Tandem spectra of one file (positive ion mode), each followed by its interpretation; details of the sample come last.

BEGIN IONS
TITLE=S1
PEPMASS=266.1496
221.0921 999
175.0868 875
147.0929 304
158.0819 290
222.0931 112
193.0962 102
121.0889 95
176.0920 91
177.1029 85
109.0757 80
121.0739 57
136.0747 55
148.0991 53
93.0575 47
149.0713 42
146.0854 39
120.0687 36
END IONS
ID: Losses from the precursor: C2H7N to 221.0921, C3H9NO2 to 175.0868. By mass alone: 158.0819 C7H12NO3+, 109.0757 C6H9N2+. Retention time: 35 s.

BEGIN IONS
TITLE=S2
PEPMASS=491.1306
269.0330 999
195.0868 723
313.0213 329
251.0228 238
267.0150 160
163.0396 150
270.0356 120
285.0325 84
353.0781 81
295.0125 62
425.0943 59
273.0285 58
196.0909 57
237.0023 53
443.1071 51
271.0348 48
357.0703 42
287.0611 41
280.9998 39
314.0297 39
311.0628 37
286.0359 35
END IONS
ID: No confident match or formula. Retention time: 130 s.

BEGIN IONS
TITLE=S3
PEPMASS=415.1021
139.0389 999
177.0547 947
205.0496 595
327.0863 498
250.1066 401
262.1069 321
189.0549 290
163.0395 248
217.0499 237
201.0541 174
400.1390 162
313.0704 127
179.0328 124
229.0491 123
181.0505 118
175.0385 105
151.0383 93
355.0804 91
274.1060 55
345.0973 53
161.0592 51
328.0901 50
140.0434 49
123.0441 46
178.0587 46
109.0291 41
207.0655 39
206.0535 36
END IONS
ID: Best ion formula, uncertain: C21H19O9+. Estimated probability 0.80. Retention time: 206 s.
Peak assignments: m/z 355.0804 C19H15O7+ (loss of C2H4O2) | m/z 345.0973 C18H17O7+ (loss of C3H2O2) | m/z 327.0863 C18H15O6+ (loss of C3H4O3) | m/z 313.0704 C17H13O6+ (loss of C4H6O3) | m/z 229.0491 C13H9O4+ (loss of C8H10O5) | m/z 217.0499 C12H9O4+ (loss of C9H10O5) | m/z 205.0496 C11H9O4+ | m/z 201.0541 C12H9O3+ | m/z 189.0549 C11H9O3+ | m/z 181.0505 C9H9O4+ | m/z 177.0547 C10H9O3+ | m/z 175.0385 C10H7O3+ | m/z 163.0395 C9H7O3+ | m/z 161.0592 C10H9O2+ | m/z 151.0383 C8H7O3+ | m/z 139.0389 C7H7O3+ | m/z 123.0441 C7H7O2+ | m/z 109.0291 C6H5O2+

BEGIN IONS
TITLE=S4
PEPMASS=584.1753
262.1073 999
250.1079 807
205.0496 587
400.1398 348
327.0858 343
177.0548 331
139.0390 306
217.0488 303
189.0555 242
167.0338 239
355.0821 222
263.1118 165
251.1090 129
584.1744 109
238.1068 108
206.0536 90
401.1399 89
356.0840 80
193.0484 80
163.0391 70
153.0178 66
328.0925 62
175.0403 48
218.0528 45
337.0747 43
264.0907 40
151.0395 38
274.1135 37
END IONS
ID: C29H30NO12+; most likely C29H29NO12 as [M+H]+. No structure assigned. Estimated probability 0.75. Retention time: 238 s.
Peak assignments: m/z 584.1744 C29H30NO12+ (precursor) | m/z 401.1399 C25H21O5+ (loss of C4H9NO7) | m/z 400.1398 C21H22NO7+ (loss of C8H8O5) | m/z 355.0821 C19H15O7+ | m/z 327.0858 C18H15O6+ | m/z 262.1073 C14H16NO4+ | m/z 250.1079 C13H16NO4+ | m/z 238.1068 C12H16NO4+ | m/z 217.0488 C12H9O4+ | m/z 205.0496 C11H9O4+ | m/z 189.0555 C11H9O3+ | m/z 177.0548 C10H9O3+ | m/z 167.0338 C8H7O4+ | m/z 163.0391 C9H7O3+ | m/z 153.0178 C7H5O4+ | m/z 139.0390 C7H7O3+

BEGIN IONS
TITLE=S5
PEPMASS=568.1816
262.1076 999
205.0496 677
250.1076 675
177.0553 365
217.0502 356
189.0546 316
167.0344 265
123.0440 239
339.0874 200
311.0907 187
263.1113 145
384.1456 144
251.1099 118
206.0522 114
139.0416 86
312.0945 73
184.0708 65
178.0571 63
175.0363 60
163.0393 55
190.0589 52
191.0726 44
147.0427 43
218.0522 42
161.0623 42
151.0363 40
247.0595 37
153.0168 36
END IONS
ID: Best ion formula, uncertain: C29H30NO11+. Estimated probability 0.86. Retention time: 255 s.
Peak assignments: m/z 384.1456 C21H22NO6+ (loss of C8H8O5) | m/z 339.0874 C19H15O6+ | m/z 311.0907 C18H15O5+ | m/z 262.1076 C14H16NO4+ | m/z 250.1076 C13H16NO4+ | m/z 217.0502 C12H9O4+ | m/z 205.0496 C11H9O4+ | m/z 189.0546 C11H9O3+ | m/z 177.0553 C10H9O3+ | m/z 167.0344 C8H7O4+ | m/z 163.0393 C9H7O3+ | m/z 123.0440 C7H7O2+

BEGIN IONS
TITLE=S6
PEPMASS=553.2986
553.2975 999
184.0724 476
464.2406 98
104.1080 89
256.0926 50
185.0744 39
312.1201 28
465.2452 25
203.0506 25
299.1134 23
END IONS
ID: Unassigned. Retention time: 341 s.

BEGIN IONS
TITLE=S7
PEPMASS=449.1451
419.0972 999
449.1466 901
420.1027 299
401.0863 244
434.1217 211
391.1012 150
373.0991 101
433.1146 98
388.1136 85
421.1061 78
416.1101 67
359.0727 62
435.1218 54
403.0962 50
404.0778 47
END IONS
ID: C22H25O10+; most likely C22H24O10 as [M+H]+. No structure assigned. Likely class: Flavonoids. Estimated probability 0.71. Retention time: 398 s.
Peak assignments: m/z 449.1466 C22H25O10+ (precursor) | m/z 434.1217 C21H22O10+• | m/z 433.1146 C21H21O10+ (loss of CH4) | m/z 419.0972 C20H19O10+ (loss of C2H6) | m/z 401.0863 C20H17O9+ (loss of C2H8O) | m/z 391.1012 C19H19O9+ (loss of C3H6O)
Structure candidates for C22H24O10 [M+H]+, most likely first: 3'-Hydroxy-3,5,6,7,8,4',5'-heptamethoxyflavone, COc1cc(-c2oc3c(OC)c(OC)c(OC)c(OC)c3c(=O)c2OC)cc(O)c1OC: 8% | COc1cc(OC)c2c(=O)c(O)c(-c3c(OC)c(OC)c(OC)c(OC)c3OC)oc2c1: 8% | Agehoustin C, COc1cc(-c2cc(=O)c3c(OC)c(OC)c(OC)c(OC)c3o2)c(OC)c(O)c1OC: 5% | not listed: 79%

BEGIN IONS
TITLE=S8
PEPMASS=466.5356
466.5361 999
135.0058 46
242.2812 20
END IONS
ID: Best ion formula, uncertain: C32H68N+. A better scan would help confirm this. Retention time: 720 s.

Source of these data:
Source given for the study: food metagenome
Mass spectrometer: maXis
Extract: ethanol-water (19:1)
Material: Tea_oolong
Method: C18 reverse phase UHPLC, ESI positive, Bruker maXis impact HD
Setting: solid material, frozen
Food category: food_source_plant
Data set: GFOP - Food - Beverage - Data set 1
